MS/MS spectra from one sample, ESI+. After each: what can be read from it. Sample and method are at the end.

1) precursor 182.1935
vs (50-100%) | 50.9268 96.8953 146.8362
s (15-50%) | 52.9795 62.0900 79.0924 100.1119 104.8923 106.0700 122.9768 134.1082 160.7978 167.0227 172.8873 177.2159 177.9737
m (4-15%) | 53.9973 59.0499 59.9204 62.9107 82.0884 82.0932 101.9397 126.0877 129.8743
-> Unknown. tR 477 s. Collision energy 15.

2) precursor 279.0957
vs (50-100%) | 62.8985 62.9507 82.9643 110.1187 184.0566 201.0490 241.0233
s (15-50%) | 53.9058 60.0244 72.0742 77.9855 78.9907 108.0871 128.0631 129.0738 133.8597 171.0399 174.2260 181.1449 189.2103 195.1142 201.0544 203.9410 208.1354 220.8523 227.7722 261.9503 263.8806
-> Tentative composition C18H16OP+. A better scan would help confirm this. Some main peaks are unassigned, so the spectrum may be mixed. tR 480 s. Collision energy 15.

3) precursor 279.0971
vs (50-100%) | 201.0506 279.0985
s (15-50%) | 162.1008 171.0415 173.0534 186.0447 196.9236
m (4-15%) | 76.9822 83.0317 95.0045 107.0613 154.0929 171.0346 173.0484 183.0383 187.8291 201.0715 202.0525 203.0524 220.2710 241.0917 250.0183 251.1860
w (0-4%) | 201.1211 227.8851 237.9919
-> Losses from the precursor: C6H6 to 201.0506. tR 482 s. Collision energy 15.

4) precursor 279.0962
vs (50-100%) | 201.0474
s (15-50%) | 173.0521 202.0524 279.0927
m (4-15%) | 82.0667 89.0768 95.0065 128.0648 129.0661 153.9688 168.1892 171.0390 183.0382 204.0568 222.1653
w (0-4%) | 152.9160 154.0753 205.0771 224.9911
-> [M+H]+ of C18H15OP, probably Triphenylphosphine oxide, O=P(c1ccccc1)(c1ccccc1)c1ccccc1. Class: Benzene and substituted derivatives. A better scan would help confirm this. tR 483 s. Collision energy 15.
Peaks:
201.0474 C12H10OP+ (*P(=O)(c1ccccc1)c1ccccc1)
279.0927 C18H16OP+ (precursor)
Structure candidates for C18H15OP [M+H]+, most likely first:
Triphenylphosphine oxide, O=P(c1ccccc1)(c1ccccc1)c1ccccc1: 84%
other: 16%

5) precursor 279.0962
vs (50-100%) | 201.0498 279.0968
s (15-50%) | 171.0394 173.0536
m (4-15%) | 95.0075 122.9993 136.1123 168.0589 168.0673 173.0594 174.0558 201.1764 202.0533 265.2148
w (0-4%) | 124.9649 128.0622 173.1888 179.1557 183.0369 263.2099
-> Losses from the precursor: C6H6 to 201.0498. tR 484 s. Collision energy 15.

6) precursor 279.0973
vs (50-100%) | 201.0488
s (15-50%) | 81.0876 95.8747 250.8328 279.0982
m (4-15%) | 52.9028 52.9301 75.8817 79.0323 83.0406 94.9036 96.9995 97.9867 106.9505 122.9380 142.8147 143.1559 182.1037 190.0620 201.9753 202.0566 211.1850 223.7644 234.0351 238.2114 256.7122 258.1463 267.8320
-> Candidate ion formulas, none certain: C13H15N2O5+ 0.10. Losses from the precursor: C6H6 to 201.0488. tR 484 s. Collision energy 15.

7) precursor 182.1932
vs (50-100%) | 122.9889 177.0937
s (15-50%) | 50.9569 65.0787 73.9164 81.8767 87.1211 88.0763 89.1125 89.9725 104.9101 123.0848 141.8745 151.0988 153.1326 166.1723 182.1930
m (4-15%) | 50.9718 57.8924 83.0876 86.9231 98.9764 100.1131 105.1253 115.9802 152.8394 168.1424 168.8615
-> Unknown. tR 485 s. Collision energy 15.

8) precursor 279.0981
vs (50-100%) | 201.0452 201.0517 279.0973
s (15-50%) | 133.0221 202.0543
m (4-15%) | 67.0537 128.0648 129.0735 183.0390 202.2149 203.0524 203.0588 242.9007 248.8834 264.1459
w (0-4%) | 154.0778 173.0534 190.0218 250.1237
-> Losses from the precursor: C6H6 to 201.0517. tR 485 s. Collision energy 15.

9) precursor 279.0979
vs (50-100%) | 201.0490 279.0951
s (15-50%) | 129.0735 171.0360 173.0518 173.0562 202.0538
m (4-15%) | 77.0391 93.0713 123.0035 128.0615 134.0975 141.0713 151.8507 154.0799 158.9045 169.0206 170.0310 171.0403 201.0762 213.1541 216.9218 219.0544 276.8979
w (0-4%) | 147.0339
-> Losses from the precursor: C6H6 to 201.0490. tR 487 s. Collision energy 15.

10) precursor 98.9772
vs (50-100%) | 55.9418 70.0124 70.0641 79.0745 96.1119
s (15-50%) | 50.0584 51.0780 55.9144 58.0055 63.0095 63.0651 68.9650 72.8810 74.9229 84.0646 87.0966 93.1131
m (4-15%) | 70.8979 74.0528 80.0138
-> No confident match or formula. tR 493 s. Collision energy 15.

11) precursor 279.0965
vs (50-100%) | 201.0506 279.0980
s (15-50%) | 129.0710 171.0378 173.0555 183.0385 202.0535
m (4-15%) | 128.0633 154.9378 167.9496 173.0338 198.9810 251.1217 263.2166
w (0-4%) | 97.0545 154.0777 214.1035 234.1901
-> Candidate ion formulas, none certain: C13H15N2O5+ 0.57. Top candidate: [M+H]+ of C13H14N2O5. Assuming C13H15N2O5+: peaks explained: 201.0506 C7H9N2O5+, 183.0385 C7H7N2O4+, 173.0555 C6H9N2O4+, 173.0338 C9H5N2O2+, 171.0378 C6H7N2O4+, 129.0710 C10H9+. Losses from the precursor: C6H6 to 201.0506. tR 493 s. Collision energy 15.

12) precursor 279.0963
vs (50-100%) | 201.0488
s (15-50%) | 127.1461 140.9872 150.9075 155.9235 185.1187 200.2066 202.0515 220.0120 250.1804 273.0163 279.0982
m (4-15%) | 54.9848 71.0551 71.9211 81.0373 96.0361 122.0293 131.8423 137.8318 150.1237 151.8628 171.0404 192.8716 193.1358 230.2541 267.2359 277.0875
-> Tentative composition C18H16OP+. A better scan would help confirm this. Some main peaks are unassigned, so the spectrum may be mixed. tR 494 s. Collision energy 15.

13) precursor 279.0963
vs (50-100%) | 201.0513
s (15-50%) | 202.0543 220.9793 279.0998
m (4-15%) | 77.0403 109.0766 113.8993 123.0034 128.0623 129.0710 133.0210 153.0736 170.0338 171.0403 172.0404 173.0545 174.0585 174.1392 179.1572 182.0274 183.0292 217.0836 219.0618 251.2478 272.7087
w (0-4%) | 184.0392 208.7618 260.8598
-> Ion formula C18H16OP+; adduct and structure open. A better scan would help confirm this. Some main peaks are unassigned, so the spectrum may be mixed. tR 494 s. Collision energy 15.

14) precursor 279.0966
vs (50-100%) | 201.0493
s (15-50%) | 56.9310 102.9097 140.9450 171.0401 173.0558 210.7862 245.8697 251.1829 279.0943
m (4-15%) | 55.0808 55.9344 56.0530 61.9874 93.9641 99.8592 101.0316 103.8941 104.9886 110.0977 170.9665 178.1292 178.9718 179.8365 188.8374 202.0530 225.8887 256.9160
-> Losses from the precursor: C6H6 to 201.0493. tR 495 s. Collision energy 15.

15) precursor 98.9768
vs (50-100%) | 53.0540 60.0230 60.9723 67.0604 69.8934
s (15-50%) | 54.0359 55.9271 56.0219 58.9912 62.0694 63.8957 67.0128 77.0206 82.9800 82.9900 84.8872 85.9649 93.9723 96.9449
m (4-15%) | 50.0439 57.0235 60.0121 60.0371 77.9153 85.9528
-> Reads as inorganic or metal-containing ion. A better scan would help confirm this. tR 495 s. Collision energy 15.

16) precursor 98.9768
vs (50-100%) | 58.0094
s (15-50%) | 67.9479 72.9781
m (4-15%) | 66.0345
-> Reads as inorganic or metal-containing ion. A better scan would help confirm this. tR 495 s. Collision energy 15.

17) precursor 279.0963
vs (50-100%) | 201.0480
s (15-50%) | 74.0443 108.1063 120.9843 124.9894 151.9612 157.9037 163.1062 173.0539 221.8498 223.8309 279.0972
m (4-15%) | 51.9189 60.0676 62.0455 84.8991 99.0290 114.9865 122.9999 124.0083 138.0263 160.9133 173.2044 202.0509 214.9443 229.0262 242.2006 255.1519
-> Tentative composition C18H16OP+. A better scan would help confirm this. Some main peaks are unassigned, so the spectrum may be mixed. tR 496 s. Collision energy 15.

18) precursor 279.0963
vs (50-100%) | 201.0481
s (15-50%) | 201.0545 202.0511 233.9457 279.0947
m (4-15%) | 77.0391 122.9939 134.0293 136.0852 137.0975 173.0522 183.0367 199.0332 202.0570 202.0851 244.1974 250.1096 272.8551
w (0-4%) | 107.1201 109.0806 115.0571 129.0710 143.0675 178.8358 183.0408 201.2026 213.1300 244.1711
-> Ion formula C18H16OP+; adduct and structure open. A better scan would help confirm this. tR 496 s. Collision energy 15.

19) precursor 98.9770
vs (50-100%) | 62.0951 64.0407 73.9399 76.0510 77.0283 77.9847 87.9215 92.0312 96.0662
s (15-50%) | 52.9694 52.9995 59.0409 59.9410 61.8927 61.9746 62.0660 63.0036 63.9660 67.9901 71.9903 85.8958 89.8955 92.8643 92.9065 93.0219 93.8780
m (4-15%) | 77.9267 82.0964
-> Reads as inorganic or metal-containing ion. A better scan would help confirm this. tR 497 s. Collision energy 15.

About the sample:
Acquired on: Waters SYNAPT G2-S
